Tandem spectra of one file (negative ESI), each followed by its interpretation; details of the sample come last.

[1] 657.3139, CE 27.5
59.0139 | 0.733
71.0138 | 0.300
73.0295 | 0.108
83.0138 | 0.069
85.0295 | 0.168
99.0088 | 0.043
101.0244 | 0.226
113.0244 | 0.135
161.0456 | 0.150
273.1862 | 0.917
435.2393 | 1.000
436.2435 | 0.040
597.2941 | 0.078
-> Candidate ion formulas, none certain: C33H45N4O10-, score 0.10. Fragments with one fitting formula: 161.0456 C6H9O5-, 113.0244 C5H5O3-, 101.0244 C4H5O3-, 85.0295 C4H5O2-, 83.0138 C4H3O2-, 73.0295 C3H5O2-, 71.0138 C3H3O2-, 59.0139 C2H3O2-.

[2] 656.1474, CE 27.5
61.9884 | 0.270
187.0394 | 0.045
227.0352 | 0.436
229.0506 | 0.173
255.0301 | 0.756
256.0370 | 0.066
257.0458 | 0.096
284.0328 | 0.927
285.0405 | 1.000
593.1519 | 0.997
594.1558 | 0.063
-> Candidate ion formulas, none certain: C27H30NO18-, score 0.79. If C27H30NO18-: assigned ions: 285.0405 C15H9O6-, 257.0458 C14H9O5-, 229.0506 C13H9O4-, 227.0352 C13H7O4-, 187.0394 C11H7O3-.

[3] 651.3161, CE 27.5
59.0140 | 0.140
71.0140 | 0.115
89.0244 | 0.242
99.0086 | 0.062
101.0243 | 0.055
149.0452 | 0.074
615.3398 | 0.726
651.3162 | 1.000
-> Mass differences fit HCl to 615.3398. Fragments with one fitting formula: 149.0452 C5H9O5-, 101.0243 C4H5O3-, 99.0086 C4H3O3-, 89.0244 C3H5O3-, 71.0140 C3H3O2-, 59.0140 C2H3O2-.

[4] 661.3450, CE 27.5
59.0139 | 0.711 C2H3O2-
71.0138 | 0.494 C3H3O2-
78.9589 | 0.071
85.0295 | 0.084 C4H5O2-
87.0087 | 0.082 C3H3O3-
89.0243 | 0.540 C3H5O3-
92.1239 | 0.044
101.0244 | 0.229 C4H5O3-
113.0244 | 0.182 C5H5O3-
119.0349 | 0.185 C4H7O4-
143.0348 | 0.055 C6H7O4-
161.0450 | 0.060 C6H9O5-
179.0562 | 0.158 C6H11O6-
277.2173 | 1.000 C18H29O2-
319.2254 | 0.051
323.0977 | 0.182 C12H19O10-
341.1091 | 0.458 C12H21O11-
601.3244 | 0.142
-> Likely formula C30H50O12 ([M+CH3COO]-, ion C32H53O14-).
Structure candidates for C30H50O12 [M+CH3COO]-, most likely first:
CCC=CCC=CCC=CCCCCCCCC(=O)OCC1OC(OC2(CO)OC(CO)C(O)C2O)C(O)C(O)C1O: 20%
CCC=CCC=CCC=CCCCCCCCC(=O)OCC1OC(OC2OC(CO)C(O)C(O)C2O)C(O)C(O)C1O (in silico): 4%
CCC=CCC=CCC=CCCCCCCCC(=O)OCC1(OC2OC(CO)C(O)C(O)C2O)OC(CO)C(O)C1O: 3%
other: 73%

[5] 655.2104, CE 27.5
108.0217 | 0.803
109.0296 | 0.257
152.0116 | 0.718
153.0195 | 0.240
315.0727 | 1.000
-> Candidate ion formulas, none certain: C26H39O19-, score 0.60. If C26H39O19-: assigned ions: 315.0727 C13H15O9-, 153.0195 C7H5O4-, 109.0296 C6H5O2-.

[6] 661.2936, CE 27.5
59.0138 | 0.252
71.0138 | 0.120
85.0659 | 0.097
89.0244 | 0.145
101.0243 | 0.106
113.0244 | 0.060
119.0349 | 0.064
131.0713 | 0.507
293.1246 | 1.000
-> Candidate ion formulas, none certain: C28H45N4O14-, score 0.55; C27H49O18-, score 0.38. If right, neutral C28H46N4O14, [M-H]-. If C28H45N4O14-: fragments: 131.0713 C6H11O3-, 119.0349 C4H7O4-, 113.0244 C5H5O3-, 101.0243 C4H5O3-, 89.0244 C3H5O3-, 85.0659 C5H9O-, 71.0138 C3H3O2-, 59.0138 C2H3O2-.

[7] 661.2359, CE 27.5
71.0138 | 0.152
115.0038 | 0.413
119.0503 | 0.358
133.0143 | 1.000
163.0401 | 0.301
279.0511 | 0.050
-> Candidate ion formulas, none certain: C30H37N4O13-, score 0.08. Fragments with one fitting formula: 115.0038 C4H3O4-, 71.0138 C3H3O2-.

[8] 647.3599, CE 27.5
117.0345 | 0.285 C8H5O-
119.0501 | 0.128 C8H7O-
145.0295 | 1.000 C9H5O2-
647.3598 | 0.788 C39H51O8- precursor
-> Best ion formula, uncertain: C39H51O8-.

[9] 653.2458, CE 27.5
59.0139 | 0.287 C2H3O2-
71.0138 | 0.246 C3H3O2-
73.0294 | 0.114 C3H5O2-
83.0136 | 0.042 C4H3O2-
85.0296 | 0.102 C4H5O2-
89.0244 | 0.122 C3H5O3-
99.0088 | 0.075 C4H3O3-
101.0243 | 0.157 C4H5O3-
113.0243 | 0.049 C5H5O3-
121.0296 | 0.109 C7H5O2-
268.0747 | 0.041
269.0823 | 0.088 C16H13O4-
281.0826 | 0.106
282.0898 | 0.057
283.0972 | 0.089 C17H15O4-
295.0975 | 0.042 C18H15O4-
299.0928 | 0.086 C17H15O5-
311.0926 | 0.040 C18H15O5-
314.1164 | 0.093
315.1239 | 0.079 C18H19O5-
326.1159 | 0.123 C19H18O5-•
327.1234 | 0.094 C19H19O5-
329.1395 | 0.165 C19H21O5-
341.1392 | 0.102 C20H21O5-
355.1185 | 0.075 C20H19O6-
476.1684 | 0.136 C24H28O10-•
488.1678 | 0.042
491.1930 | 0.231 C25H31O10-
503.1931 | 0.170 C26H31O10-
623.2350 | 1.000 C30H39O14- loss of CH2O
624.2432 | 0.061
635.2352 | 0.545 C31H39O14- loss of H2O
653.2460 | 0.043 C31H41O15- precursor
-> [M-H]- of C31H42O15; a weak lead is COc1cc(C2Oc3c(OC)cc(CCCO)cc3C2COC2OC(COC3OCC(O)(CO)C3O)C(O)C(O)C2O)ccc1O or something close to it.

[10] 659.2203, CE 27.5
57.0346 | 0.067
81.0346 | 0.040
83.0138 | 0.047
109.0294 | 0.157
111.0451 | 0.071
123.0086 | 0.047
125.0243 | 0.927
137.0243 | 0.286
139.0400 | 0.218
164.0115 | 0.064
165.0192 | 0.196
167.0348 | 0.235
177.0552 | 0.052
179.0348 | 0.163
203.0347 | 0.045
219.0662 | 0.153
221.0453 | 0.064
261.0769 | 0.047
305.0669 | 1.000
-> Candidate ion formulas, none certain: C29H39O17-, score 0.66. If C29H39O17-: assigned ions: 305.0669 C15H13O7-, 261.0769 C14H13O5-, 221.0453 C11H9O5-, 219.0662 C12H11O4-, 203.0347 C11H7O4-, 179.0348 C9H7O4-, 177.0552 C10H9O3-, 167.0348 C8H7O4-, 165.0192 C8H5O4-, 139.0400 C7H7O3-, 137.0243 C7H5O3-, 125.0243 C6H5O3-, 111.0451 C6H7O2-, 109.0294 C6H5O2-, 83.0138 C4H3O2-, 81.0346 C5H5O-, 57.0346 C3H5O-.

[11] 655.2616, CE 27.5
59.0139 | 0.915 C2H3O2-
69.0347 | 0.098 C4H5O-
71.0139 | 0.853 C3H3O2-
73.0295 | 0.145 C3H5O2-
75.0087 | 0.052 C2H3O3-
81.0348 | 0.053 C5H5O-
83.0138 | 0.056 C4H3O2-
85.0296 | 0.105 C4H5O2-
87.0088 | 0.049 C3H3O3-
89.0245 | 1.000 C3H5O3-
97.0296 | 0.175 C5H5O2-
99.0088 | 0.200 C4H3O3-
101.0245 | 0.138 C4H5O3-
109.0296 | 0.068 C6H5O2-
113.0246 | 0.066 C5H5O3-
115.0402 | 0.118 C5H7O3-
121.0294 | 0.201 C7H5O2-
122.0374 | 0.171 C7H6O2-•
125.0244 | 0.501 C6H5O3-
131.0350 | 0.094 C5H7O4-
143.0349 | 0.044 C6H7O4-
147.0453 | 0.106 C9H7O2-
149.0456 | 0.135 C5H9O5-
165.0558 | 0.297 C9H9O3-
179.0713 | 0.098 C10H11O3-
191.0560 | 0.113 C7H11O6-
233.0668 | 0.411 C9H13O7-
293.0882 | 0.753 C11H17O9-
346.1420 | 0.083
361.1663 | 0.416 C20H25O6-
655.2625 | 0.103 C31H43O15- precursor
-> Best ion formula, uncertain: C31H43O15-.

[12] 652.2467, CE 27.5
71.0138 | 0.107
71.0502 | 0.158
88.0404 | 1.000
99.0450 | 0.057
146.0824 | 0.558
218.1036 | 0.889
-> Candidate ion formulas, none certain: C27H42NO17-, score 0.74. If C27H42NO17-: main product ions: 218.1036 C9H16NO5-, 146.0824 C6H12NO3-, 99.0450 C5H7O2-, 88.0404 C3H6NO2-, 71.0502 C4H7O-, 71.0138 C3H3O2-.

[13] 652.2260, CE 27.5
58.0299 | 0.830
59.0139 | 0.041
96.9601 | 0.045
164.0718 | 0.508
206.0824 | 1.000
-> Fragments with one fitting formula: 58.0299 C2H4NO-.

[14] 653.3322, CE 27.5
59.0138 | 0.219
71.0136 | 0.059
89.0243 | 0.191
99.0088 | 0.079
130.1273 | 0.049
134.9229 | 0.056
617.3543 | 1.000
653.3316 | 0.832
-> Mass differences fit HCl to 617.3543. Fragments with one fitting formula: 99.0088 C4H3O3-, 89.0243 C3H5O3-, 71.0136 C3H3O2-, 59.0138 C2H3O2-.

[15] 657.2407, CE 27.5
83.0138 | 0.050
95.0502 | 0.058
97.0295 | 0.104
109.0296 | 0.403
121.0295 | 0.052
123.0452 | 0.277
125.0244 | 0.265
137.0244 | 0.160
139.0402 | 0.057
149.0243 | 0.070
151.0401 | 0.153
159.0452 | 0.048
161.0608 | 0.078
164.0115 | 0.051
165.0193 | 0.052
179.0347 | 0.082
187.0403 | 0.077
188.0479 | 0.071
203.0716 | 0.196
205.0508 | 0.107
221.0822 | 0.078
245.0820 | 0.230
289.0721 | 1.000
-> Candidate ion formulas, none certain: C30H41O16-, score 0.76. If C30H41O16-: main product ions: 289.0721 C15H13O6-, 245.0820 C14H13O4-, 221.0822 C12H13O4-, 205.0508 C11H9O4-, 203.0716 C12H11O3-, 187.0403 C11H7O3-, 179.0347 C9H7O4-, 165.0193 C8H5O4-, 161.0608 C10H9O2-, 159.0452 C10H7O2-, 151.0401 C8H7O3-, 149.0243 C8H5O3-, 139.0402 C7H7O3-, 137.0244 C7H5O3-, 125.0244 C6H5O3-, 123.0452 C7H7O2-, 121.0295 C7H5O2-, 109.0296 C6H5O2-, 97.0295 C5H5O2-, 95.0502 C6H7O-, 83.0138 C4H3O2-.

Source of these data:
Study organism: Manihot esculenta
Mass spectrometer: Q Exactive
Project: Reference metabolome of Manihot esculenta, several tissues, redundant spectra removed
